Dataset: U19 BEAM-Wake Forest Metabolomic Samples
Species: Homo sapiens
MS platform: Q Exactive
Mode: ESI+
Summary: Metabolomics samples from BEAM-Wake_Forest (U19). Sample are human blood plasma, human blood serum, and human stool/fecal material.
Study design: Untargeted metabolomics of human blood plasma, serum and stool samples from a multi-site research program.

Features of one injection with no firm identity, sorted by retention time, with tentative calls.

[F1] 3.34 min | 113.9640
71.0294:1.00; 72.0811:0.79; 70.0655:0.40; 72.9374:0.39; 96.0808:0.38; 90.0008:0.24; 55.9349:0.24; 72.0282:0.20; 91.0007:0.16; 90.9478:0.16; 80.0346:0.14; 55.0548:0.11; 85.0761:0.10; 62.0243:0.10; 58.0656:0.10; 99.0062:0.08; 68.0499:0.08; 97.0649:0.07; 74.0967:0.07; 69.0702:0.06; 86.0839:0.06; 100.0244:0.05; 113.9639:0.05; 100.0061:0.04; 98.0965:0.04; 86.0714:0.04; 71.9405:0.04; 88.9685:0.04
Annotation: Probably not a sample metabolite as such: iron adduct ion, FeC2H4NO+. This scan alone may not settle the call.

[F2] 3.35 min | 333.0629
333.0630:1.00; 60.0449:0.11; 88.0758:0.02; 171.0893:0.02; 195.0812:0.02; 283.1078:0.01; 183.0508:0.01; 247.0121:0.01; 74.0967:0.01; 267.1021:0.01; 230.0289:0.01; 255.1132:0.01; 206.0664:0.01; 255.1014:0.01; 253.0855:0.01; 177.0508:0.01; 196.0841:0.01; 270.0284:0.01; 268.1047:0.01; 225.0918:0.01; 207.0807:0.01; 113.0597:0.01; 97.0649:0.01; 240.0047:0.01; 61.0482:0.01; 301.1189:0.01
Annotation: Likely Sulfadimethoxine, COc1cc(NS(=O)(=O)c2ccc(N)cc2)nc(OC)n1 (C12H14N4O4S, [M+Na]+). Class: Benzene and substituted derivatives. This ion alone may not settle the call.
Peak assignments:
60.0449: C2H6NO+
88.0758: C4H10NO+
97.0649: C6H9O+
113.0597: C6H9O2+
171.0893: C9H12N2Na+
183.0508: C6H7N4O3+
240.0047: C6H7N3NaO4S+ (C6H7N lost)
333.0630: precursor

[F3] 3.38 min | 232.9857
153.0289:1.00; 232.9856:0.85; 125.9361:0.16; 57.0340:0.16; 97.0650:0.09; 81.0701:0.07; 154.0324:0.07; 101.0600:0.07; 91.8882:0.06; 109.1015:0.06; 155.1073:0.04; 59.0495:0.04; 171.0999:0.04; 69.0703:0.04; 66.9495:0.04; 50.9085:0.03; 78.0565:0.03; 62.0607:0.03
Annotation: Precursor loses SO3 to 153.0289. Small ions: 57.0340 C3H5O+.

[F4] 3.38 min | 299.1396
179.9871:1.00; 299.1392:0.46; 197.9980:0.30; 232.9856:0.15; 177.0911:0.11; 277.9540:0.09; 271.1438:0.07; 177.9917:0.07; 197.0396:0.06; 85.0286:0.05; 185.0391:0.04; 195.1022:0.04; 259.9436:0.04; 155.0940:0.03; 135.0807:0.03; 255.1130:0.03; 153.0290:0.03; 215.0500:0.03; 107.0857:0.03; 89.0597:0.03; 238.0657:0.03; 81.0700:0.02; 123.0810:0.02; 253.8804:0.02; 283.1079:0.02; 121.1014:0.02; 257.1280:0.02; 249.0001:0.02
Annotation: Best ion formula, uncertain: C17H19N2O3+. This scan alone may not settle the call. Some main peaks are unassigned, so the spectrum may be mixed.

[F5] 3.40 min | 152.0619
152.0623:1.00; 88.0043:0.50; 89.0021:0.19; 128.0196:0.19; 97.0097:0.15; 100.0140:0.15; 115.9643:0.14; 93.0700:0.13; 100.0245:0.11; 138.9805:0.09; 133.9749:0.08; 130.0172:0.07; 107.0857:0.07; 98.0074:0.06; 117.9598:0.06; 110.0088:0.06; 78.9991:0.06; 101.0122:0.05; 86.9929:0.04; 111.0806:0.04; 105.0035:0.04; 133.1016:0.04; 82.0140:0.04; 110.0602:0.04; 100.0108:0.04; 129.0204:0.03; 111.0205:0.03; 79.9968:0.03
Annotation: No annotation.

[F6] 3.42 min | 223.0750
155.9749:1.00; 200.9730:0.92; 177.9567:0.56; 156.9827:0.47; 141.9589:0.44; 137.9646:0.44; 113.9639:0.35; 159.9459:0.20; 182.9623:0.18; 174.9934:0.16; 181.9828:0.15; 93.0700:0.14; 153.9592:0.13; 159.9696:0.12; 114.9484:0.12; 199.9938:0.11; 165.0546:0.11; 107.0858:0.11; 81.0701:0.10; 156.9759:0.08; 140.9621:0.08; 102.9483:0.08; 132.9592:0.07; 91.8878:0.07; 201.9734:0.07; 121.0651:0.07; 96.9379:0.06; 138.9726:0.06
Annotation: Small ions: 121.0651 C8H9O+, 93.0700 C7H9+, 81.0701 C6H9+.

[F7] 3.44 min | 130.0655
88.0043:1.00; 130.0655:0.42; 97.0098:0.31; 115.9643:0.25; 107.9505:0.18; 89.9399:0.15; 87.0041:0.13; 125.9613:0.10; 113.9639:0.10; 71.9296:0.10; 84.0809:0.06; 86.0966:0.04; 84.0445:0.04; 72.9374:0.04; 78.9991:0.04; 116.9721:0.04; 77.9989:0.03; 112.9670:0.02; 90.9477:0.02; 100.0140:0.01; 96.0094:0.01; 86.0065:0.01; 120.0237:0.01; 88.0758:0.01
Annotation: Ion formula C9H8N+; adduct and structure open. May be an in-source fragment. Some main peaks are unassigned, so the spectrum may be mixed.

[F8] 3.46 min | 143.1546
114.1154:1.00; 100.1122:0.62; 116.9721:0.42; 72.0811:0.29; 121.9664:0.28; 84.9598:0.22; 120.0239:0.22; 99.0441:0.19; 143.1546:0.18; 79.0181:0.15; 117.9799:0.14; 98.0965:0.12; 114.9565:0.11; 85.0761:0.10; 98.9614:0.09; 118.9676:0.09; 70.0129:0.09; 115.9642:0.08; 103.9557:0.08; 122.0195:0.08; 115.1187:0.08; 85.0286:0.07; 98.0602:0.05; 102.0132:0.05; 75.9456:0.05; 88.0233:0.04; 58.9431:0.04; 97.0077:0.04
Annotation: Ion C8H19N2+, likely [M+H]+ of C8H18N2; structure open.
Peak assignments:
72.0811: C4H10N+ (C4H9N lost)
85.0761: C4H9N2+ (C4H10 lost)
98.0965: C6H12N+ (C2H7N lost)
100.1122: C6H14N+ (C2H5N lost)
143.1546: precursor

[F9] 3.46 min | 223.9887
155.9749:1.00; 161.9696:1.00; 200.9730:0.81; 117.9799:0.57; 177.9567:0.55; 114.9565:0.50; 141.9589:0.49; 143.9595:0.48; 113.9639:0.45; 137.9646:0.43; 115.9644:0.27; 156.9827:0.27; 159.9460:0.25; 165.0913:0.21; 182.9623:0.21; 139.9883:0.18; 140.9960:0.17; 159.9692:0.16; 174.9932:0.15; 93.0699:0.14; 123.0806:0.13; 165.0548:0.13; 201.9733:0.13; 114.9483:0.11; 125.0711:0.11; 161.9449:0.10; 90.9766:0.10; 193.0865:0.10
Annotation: Likely inorganic or metal-containing ion.

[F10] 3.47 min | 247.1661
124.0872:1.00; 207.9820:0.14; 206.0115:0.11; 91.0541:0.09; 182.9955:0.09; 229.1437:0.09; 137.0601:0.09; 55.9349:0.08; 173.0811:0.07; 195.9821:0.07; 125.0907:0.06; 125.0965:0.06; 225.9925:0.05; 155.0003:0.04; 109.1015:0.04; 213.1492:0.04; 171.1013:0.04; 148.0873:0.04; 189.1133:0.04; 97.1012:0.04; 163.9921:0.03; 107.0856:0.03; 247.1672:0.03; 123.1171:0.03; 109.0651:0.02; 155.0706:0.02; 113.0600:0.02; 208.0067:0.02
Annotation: The ion at 124.0872 would be the monomer if this is a proton-bound dimer. Small ions: 173.0811 C8H13O4+, 125.0965 C8H13O+, 124.0872 C6H10N3+.

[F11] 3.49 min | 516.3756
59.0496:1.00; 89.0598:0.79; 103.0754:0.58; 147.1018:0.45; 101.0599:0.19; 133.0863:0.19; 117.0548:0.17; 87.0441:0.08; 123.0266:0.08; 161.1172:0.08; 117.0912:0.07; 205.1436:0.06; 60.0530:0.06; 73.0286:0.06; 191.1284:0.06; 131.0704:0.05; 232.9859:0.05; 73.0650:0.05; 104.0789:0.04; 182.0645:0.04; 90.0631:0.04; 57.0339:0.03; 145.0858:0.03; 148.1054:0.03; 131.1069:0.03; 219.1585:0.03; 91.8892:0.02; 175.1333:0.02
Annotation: Ion C24H54NO10+, likely [M+NH4]+ of C24H50O10; structure open. Class: Organooxygen compounds. This scan alone may not settle the call.
Peak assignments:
59.0496: C3H7O+
73.0286: C3H5O2+
73.0650: C4H9O+
87.0441: C4H7O2+
89.0598: C4H9O2+
101.0599: C5H9O2+
103.0754: C5H11O2+
117.0548: C5H9O3+
117.0912: C6H13O2+
131.0704: C6H11O3+
133.0863: C6H13O3+
147.1018: C7H15O3+
161.1172: C8H17O3+
191.1284: C9H19O4+
205.1436: C10H21O4+

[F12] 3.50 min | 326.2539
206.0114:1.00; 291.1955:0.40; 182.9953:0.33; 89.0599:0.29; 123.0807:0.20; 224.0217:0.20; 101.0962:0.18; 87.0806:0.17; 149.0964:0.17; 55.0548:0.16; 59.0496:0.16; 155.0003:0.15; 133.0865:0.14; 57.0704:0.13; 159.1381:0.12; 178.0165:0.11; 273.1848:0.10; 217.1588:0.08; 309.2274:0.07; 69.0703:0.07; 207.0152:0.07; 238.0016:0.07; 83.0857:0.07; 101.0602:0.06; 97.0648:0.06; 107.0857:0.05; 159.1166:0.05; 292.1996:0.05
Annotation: Ion formula C15H36NO6+; adduct and structure open. This scan alone may not settle the call. Some main peaks are unassigned, so the spectrum may be mixed.

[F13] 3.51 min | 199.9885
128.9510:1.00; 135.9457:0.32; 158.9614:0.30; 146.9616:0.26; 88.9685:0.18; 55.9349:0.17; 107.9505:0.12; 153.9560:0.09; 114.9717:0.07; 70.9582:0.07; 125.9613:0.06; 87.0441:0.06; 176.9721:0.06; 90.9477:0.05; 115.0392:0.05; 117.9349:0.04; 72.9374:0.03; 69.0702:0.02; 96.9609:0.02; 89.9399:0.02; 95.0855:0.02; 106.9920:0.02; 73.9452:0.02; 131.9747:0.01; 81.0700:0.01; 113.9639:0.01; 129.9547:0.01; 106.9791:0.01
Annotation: Likely inorganic or metal-containing ion.

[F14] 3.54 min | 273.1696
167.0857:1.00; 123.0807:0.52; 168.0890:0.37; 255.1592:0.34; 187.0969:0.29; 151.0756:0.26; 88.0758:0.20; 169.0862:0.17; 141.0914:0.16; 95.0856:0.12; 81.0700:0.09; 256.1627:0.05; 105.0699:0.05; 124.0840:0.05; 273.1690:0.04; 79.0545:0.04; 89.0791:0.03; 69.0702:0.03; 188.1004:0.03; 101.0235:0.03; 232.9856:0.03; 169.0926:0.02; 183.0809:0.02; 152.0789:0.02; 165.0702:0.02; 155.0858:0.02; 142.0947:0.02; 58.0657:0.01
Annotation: Ion formula C14H25O5+; adduct and structure open. This scan alone may not settle the call. Some main peaks are unassigned, so the spectrum may be mixed.

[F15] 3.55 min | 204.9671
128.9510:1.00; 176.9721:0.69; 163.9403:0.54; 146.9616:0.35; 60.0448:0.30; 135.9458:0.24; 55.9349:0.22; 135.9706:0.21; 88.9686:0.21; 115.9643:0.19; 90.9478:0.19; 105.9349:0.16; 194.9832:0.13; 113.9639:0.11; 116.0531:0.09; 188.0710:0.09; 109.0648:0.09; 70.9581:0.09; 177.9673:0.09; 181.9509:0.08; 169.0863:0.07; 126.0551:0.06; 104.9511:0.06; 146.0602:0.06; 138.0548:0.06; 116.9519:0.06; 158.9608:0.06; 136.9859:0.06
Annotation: Likely inorganic or metal-containing ion.
